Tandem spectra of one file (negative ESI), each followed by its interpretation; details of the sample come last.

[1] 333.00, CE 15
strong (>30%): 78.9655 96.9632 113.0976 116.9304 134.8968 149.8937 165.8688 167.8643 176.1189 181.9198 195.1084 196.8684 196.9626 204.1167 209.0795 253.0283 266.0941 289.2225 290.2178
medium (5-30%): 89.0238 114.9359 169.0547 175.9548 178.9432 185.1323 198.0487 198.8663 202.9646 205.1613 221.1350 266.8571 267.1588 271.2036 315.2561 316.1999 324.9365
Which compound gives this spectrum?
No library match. No formula scored well. Retention 13.1 min.

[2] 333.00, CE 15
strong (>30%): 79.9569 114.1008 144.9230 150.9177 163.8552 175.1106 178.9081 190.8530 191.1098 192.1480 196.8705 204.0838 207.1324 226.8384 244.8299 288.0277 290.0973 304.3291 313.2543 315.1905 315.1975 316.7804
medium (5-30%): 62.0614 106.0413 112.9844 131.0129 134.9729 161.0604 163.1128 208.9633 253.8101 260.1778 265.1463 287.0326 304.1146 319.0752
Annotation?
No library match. No formula scored well. Retention 13.3 min.

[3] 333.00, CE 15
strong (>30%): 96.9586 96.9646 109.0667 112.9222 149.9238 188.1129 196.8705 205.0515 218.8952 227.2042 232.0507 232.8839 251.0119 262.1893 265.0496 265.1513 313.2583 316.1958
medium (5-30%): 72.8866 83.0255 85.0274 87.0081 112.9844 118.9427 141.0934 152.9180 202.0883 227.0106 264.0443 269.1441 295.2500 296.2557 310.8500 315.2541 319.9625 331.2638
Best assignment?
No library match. No formula scored well. Retention 13.3 min.

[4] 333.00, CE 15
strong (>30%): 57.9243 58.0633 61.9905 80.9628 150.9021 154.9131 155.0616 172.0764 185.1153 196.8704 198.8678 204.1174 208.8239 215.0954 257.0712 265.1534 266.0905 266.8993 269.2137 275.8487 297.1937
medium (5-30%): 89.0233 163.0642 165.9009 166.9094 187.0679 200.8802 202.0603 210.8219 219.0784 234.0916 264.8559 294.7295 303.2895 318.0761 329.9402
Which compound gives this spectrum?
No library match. No formula scored well. Retention 13.4 min.

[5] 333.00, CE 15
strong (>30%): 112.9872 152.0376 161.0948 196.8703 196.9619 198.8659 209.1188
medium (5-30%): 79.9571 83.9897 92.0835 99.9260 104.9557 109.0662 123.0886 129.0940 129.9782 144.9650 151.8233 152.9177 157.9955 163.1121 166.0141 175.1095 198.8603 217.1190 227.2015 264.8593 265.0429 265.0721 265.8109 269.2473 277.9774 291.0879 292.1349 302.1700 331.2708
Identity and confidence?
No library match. No formula scored well. Retention 13.9 min.

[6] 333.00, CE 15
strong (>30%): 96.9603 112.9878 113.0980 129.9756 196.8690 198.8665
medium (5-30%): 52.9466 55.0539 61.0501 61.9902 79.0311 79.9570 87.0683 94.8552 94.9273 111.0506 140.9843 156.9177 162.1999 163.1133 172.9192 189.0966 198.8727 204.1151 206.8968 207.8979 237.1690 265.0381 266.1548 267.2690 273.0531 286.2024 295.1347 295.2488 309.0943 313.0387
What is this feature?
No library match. No formula scored well. Retention 14.3 min.

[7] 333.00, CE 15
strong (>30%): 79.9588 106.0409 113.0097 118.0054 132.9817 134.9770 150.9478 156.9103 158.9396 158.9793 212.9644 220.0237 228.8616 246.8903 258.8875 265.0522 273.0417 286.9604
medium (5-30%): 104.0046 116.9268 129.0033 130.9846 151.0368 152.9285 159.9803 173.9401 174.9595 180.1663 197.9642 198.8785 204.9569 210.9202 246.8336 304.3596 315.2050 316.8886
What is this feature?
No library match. No formula scored well. Retention 14.5 min.

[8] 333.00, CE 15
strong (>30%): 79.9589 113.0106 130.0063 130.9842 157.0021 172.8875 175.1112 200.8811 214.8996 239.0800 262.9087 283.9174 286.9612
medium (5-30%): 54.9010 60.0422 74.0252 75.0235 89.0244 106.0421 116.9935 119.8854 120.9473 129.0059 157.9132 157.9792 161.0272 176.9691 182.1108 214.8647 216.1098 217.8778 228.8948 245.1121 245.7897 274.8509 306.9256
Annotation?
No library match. No formula scored well. Retention 14.6 min.

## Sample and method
MS platform: Waters SYNAPT G2-S
